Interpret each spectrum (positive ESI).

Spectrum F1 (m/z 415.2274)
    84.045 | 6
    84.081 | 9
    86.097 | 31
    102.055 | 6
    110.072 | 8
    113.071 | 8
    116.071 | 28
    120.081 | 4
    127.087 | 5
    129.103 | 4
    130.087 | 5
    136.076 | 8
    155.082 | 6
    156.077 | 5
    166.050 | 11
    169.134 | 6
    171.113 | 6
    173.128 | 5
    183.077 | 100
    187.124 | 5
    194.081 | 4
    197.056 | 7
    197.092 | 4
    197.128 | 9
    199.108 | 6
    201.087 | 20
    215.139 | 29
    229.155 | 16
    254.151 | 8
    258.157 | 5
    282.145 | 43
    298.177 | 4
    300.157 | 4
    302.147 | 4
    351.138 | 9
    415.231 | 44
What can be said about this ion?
Tentative formulas, best first: C20H35N2O5S+ 0.12. Fragments with one fitting formula: 155.082 C7H11N2O2+, 130.087 C6H12NO2+, 116.071 C5H10NO2+, 113.071 C5H9N2O+, 102.055 C4H8NO2+, 86.097 C5H12N+, 84.081 C5H10N+, 84.045 C4H6NO+. Commonly read as 86.097 (leucine or isoleucine immonium), though other structures fit. RT = 2.1 min

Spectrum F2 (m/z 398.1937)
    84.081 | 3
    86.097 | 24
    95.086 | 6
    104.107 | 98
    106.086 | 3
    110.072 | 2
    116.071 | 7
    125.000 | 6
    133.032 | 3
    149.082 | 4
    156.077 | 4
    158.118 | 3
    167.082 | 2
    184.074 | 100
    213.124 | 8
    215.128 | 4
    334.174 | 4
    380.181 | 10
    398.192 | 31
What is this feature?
A weak lead: LPC 8:1;O, C16H32NO8P, [M+H]+. This scan alone may not settle the call. RT = 2.1 min.
Peaks: 86.097 C5H12N+; 95.086 C7H11+; 104.107 C5H14NO+; 116.071 C5H10NO2+; 125.000 C2H6O4P+; 184.074 C5H15NO4P+; 398.192 C16H33NO8P+ precursor

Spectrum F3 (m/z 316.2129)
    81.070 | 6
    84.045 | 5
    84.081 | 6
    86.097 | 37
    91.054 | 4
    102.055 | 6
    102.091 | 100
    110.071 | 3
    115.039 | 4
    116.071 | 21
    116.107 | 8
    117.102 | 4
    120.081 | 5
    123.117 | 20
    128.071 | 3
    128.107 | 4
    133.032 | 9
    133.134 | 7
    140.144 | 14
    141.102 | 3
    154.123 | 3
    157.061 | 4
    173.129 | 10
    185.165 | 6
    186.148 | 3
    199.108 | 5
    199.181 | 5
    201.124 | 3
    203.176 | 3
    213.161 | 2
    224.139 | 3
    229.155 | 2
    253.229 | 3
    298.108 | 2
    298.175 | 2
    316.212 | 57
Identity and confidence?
Likely formula C16H29NO5 ([M+H]+, ion C16H30NO5+). This scan alone may not settle the call. RT = 2.1 min.
Peaks: 81.070 C6H9+; 84.045 C4H6NO+; 84.081 C5H10N+; 86.097 C5H12N+; 91.054 C7H7+; 102.055 C4H8NO2+; 102.091 C5H12NO+; 115.039 C5H7O3+; 116.071 C5H10NO2+; 116.107 C6H14NO+; 120.081 C8H10N+; 123.117 C9H15+; 140.144 C9H18N+; 316.212 C16H30NO5+ precursor
Structure candidates for C16H29NO5 [M+H]+, most likely first: 0.09 COC(=O)CCC(=O)OCCN1C(C)(C)CC(O)CC1(C)C; 0.03 CC1(C)CC(OC(=O)CCCC(=O)O)CC(C)(C)N1CCO (in silico); 0.88 none of these

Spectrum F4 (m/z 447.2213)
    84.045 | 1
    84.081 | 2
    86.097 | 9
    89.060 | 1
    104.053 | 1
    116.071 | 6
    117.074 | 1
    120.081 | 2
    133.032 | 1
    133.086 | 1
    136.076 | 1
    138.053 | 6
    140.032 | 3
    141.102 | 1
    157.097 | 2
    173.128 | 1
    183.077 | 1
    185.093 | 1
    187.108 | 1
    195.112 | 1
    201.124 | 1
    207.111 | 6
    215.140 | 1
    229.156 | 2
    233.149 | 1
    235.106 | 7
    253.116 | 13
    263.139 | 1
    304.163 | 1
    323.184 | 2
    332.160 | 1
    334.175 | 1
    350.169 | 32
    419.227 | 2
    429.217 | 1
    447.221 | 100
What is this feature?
Likely formula C20H32N4O6 ([M+Na]+, ion C20H32N4NaO6+). Class: Polypeptides. This scan alone may not settle the call. RT = 2.1 min.
Peaks: 84.081 C5H10N+; 86.097 C5H12N+; 116.071 C5H10NO2+; 120.081 C8H10N+; 136.076 C8H10NO+; 138.053 C5H9NNaO2+; 140.032 C4H7NNaO3+; 157.097 C7H13N2O2+; 173.128 C8H17N2O2+; 187.108 C8H15N2O3+; 207.111 C9H16N2NaO2+; 235.106 C10H16N2NaO3+; 253.116 C10H18N2NaO4+; 263.139 C14H19N2O3+; 334.175 C15H25N3NaO4+; 350.169 C15H25N3NaO5+; 419.227 C19H32N4NaO5+; 447.221 C20H32N4NaO6+ precursor

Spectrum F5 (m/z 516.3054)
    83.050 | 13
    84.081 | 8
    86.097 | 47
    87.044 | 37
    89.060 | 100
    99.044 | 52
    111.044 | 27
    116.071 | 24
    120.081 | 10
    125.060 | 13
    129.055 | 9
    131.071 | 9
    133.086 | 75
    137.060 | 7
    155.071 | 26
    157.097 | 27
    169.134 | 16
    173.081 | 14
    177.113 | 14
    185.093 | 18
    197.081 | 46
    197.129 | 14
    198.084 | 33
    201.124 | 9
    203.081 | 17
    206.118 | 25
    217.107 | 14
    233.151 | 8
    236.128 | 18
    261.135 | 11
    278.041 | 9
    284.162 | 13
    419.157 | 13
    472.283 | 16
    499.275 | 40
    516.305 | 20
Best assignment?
Fragments with one fitting formula: 157.097 C7H13N2O2+, 155.071 C8H11O3+, 131.071 C6H11O3+, 129.055 C6H9O3+, 120.081 C8H10N+, 116.071 C5H10NO2+, 111.044 C6H7O2+, 89.060 C4H9O2+, 87.044 C4H7O2+, 86.097 C5H12N+, 84.081 C5H10N+, 83.050 C5H7O+. Commonly read as 89.060 (polyethylene glycol unit), 86.097 (leucine or isoleucine immonium), though other structures fit. RT = 2.1 min

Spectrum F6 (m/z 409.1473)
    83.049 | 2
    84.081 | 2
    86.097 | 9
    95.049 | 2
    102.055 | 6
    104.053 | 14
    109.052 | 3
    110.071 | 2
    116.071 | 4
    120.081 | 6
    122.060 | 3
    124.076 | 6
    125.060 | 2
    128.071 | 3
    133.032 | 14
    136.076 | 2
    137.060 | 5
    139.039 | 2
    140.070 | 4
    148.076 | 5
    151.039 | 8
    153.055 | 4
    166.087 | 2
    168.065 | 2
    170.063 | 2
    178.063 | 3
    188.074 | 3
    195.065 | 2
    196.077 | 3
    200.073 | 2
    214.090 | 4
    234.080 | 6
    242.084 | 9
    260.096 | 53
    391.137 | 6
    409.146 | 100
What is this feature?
Mass differences fit H2O to 391.137. Fragments with one fitting formula: 153.055 C8H9O3+, 128.071 C6H10NO2+, 124.076 C7H10NO+, 120.081 C8H10N+, 116.071 C5H10NO2+, 102.055 C4H8NO2+, 86.097 C5H12N+. Commonly read as 86.097 (leucine or isoleucine immonium), though other structures fit. RT = 2.1 min

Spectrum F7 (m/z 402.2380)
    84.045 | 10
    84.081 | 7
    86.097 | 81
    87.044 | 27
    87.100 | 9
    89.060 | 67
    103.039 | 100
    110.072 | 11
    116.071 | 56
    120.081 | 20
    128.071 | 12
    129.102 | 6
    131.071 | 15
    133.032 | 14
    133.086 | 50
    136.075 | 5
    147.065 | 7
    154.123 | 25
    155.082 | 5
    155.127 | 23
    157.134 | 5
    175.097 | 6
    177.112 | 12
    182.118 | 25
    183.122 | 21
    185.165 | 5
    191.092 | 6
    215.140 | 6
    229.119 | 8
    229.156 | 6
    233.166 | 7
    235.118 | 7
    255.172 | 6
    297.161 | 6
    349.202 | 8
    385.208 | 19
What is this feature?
Fragments with one fitting formula: 157.134 C8H17N2O+, 154.123 C9H16NO+, 131.071 C6H11O3+, 129.102 C6H13N2O+, 128.071 C6H10NO2+, 120.081 C8H10N+, 116.071 C5H10NO2+, 103.039 C4H7O3+, 89.060 C4H9O2+, 87.044 C4H7O2+, 86.097 C5H12N+, 84.081 C5H10N+, 84.045 C4H6NO+. Commonly read as 120.081 (phenylalanine immonium), 89.060 (polyethylene glycol unit), 86.097 (leucine or isoleucine immonium), though other structures fit. RT = 2.1 min

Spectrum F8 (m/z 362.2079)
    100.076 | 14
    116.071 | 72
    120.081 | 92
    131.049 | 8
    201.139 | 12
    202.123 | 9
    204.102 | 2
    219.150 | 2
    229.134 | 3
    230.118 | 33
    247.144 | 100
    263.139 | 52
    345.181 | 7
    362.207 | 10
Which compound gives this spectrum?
[M+H]+ of C19H27N3O4; a weak lead is Val-Phe-Pro, CC(C)C(N)C(=O)NC(Cc1ccccc1)C(=O)N1CCCC1C(=O)O or something close to it. Class: Carboxylic acids and derivatives. RT = 2.2 min.
Peaks: 100.076 C5H10NO+; 116.071 C5H10NO2+; 120.081 C8H10N+; 131.049 C9H7O+; 201.139 C13H17N2+; 202.123 C13H16NO+; 230.118 C14H16NO2+; 247.144 C14H19N2O2+; 263.139 C14H19N2O3+; 345.181 C19H25N2O4+; 362.207 C19H28N3O4+ precursor

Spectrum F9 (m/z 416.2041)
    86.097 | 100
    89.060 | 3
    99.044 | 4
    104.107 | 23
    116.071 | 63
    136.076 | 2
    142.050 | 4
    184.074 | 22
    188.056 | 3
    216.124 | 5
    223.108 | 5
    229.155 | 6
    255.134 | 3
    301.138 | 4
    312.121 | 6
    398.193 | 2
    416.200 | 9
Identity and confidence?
Tentative formulas, best first: C18H30N3O8+ 0.22. Fragments with one fitting formula: 116.071 C5H10NO2+, 104.107 C5H14NO+, 86.097 C5H12N+. Commonly read as 104.107 (choline), though other structures fit. RT = 2.2 min

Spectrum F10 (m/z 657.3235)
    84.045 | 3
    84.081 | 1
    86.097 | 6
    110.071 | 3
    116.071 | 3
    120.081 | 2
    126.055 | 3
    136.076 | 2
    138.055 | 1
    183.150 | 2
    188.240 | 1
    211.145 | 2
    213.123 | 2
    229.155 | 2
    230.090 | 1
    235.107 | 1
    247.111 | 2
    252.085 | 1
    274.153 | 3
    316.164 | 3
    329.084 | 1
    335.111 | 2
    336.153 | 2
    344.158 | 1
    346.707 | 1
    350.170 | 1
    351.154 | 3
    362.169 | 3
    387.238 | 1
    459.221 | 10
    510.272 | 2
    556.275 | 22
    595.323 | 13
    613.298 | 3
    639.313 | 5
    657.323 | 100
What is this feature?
Likely formula C30H46N6O9 ([M+Na]+, ion C30H46N6NaO9+). RT = 2.2 min.
Peaks: 84.045 C4H6NO+; 84.081 C5H10N+; 86.097 C5H12N+; 110.071 C5H8N3+; 116.071 C5H10NO2+; 120.081 C8H10N+; 126.055 C6H8NO2+; 136.076 C8H10NO+; 138.055 C7H8NO2+; 183.150 C10H19N2O+; 211.145 C11H19N2O2+; 213.123 C10H17N2O3+; 229.155 C11H21N2O3+; 230.090 C10H13N3NaO2+; 247.111 C18H15O+; 274.153 C13H21N3NaO2+; 316.164 C15H23N3NaO3+; 595.323 C29H44N6NaO6+; 639.313 C30H44N6NaO8+; 657.323 C30H46N6NaO9+ precursor
Structure candidates for C30H46N6O9 [M+Na]+, most likely first: 0.07 CCC(C)C(NC(=O)C1CCCN1C(=O)C1CCC(=O)N1)C(=O)N1CCCC1C(=O)N1CCCC1C(=O)NC(C(=O)O)C(C)O (in silico); 0.05 CC(C)CC(NC(=O)C1CCCN1C(=O)C1CCC(=O)N1)C(=O)N1CCCC1C(=O)N1CCCC1C(=O)NC(C(=O)O)C(C)O (in silico); 0.88 none of these

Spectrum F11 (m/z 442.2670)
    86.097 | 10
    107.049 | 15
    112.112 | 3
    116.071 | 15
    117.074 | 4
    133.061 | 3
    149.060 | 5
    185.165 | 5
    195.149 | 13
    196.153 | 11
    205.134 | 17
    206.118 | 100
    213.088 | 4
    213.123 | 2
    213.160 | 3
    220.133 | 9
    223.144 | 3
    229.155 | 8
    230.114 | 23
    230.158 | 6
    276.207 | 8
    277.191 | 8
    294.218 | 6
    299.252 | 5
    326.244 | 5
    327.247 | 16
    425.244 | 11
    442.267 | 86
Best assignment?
Likely formula C10H16N2O3 ([2M+NH4]+, ion C20H36N5O6+). Class: Carboxylic acids and derivatives. Another ion of the same compound would help confirm this. RT = 2.2 min.
Peaks: 86.097 C5H12N+; 107.049 C7H7O+; 116.071 C5H10NO2+; 149.060 C9H9O2+; 185.165 C10H21N2O+; 195.149 C11H19N2O+; 205.134 C12H17N2O+; 206.118 C12H16NO2+; 220.133 C13H18NO2+; 229.155 C11H21N2O3+; 230.114 C9H16N3O4+; 276.207 C16H26N3O+; 277.191 C16H25N2O2+; 294.218 C16H28N3O2+; 326.244 C17H32N3O3+; 442.267 C20H36N5O6+ precursor

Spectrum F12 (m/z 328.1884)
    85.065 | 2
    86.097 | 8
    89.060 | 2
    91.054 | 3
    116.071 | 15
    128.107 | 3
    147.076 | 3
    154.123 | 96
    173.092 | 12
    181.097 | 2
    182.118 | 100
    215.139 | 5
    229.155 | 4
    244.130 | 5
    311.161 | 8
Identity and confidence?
Best ion formula, uncertain: C15H26N3O5+. This scan alone may not settle the call. RT = 2.2 min.
Peaks: 86.097 C5H12N+; 116.071 C5H10NO2+; 154.123 C9H16NO+; 173.092 C7H13N2O3+; 182.118 C10H16NO2+; 215.139 C10H19N2O3+; 244.130 C10H18N3O4+; 311.161 C15H23N2O5+

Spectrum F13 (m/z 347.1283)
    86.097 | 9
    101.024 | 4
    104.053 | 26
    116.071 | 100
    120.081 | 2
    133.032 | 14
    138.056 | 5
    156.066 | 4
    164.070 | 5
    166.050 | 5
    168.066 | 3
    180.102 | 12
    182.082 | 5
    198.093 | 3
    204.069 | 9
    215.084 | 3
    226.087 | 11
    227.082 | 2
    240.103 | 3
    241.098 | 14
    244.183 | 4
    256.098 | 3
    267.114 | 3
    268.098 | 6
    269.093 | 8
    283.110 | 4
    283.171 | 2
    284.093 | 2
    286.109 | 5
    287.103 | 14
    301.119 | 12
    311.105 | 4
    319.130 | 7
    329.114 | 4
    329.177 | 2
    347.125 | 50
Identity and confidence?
Tentative formulas, best first: C14H23N2O6S+ 0.10. Fragments with one fitting formula: 138.056 C7H8NO2+, 116.071 C5H10NO2+, 86.097 C5H12N+. RT = 2.2 min

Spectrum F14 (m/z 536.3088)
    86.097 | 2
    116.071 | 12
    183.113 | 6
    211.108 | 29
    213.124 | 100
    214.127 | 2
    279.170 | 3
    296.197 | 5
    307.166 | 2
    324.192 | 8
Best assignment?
Best ion formula, uncertain: C26H42N5O7+. Another ion of the same compound would help confirm this. RT = 2.2 min.
Peaks: 116.071 C5H10NO2+; 183.113 C9H15N2O2+; 211.108 C10H15N2O3+; 213.124 C10H17N2O3+; 296.197 C15H26N3O3+; 324.192 C16H26N3O4+

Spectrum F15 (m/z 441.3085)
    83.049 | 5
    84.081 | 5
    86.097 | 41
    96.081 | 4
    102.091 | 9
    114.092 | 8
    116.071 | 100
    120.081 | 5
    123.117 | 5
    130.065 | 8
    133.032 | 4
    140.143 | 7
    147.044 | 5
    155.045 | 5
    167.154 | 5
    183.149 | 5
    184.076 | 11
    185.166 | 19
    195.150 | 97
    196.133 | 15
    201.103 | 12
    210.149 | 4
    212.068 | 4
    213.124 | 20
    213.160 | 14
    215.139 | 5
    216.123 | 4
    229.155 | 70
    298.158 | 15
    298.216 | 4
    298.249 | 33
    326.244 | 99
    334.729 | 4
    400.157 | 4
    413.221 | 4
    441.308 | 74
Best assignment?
Likely formula C22H40N4O5 ([M+H]+, ion C22H41N4O5+). RT = 2.2 min.
Peaks: 83.049 C5H7O+; 84.081 C5H10N+; 86.097 C5H12N+; 96.081 C6H10N+; 102.091 C5H12NO+; 114.092 C6H12NO+; 116.071 C5H10NO2+; 120.081 C8H10N+; 123.117 C9H15+; 130.065 C9H8N+; 140.143 C9H18N+; 147.044 C9H7O2+; 155.045 C6H7N2O3+; 167.154 C10H19N2+; 183.149 C10H19N2O+; 184.076 C12H10NO+; 185.166 C10H21N2O+; 195.150 C11H19N2O+; 196.133 C11H18NO2+; 201.103 C12H13N2O+; 213.124 C10H17N2O3+; 213.160 C11H21N2O2+; 215.139 C10H19N2O3+; 229.155 C11H21N2O3+; 298.249 C16H32N3O2+; 326.244 C17H32N3O3+; 441.308 C22H41N4O5+ precursor

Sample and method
Organism or sample type: Mus musculus
Mass spectrometer: Q Exactive
Material: feces
Data set: IHCair BSH mouse fecal QE
Tags: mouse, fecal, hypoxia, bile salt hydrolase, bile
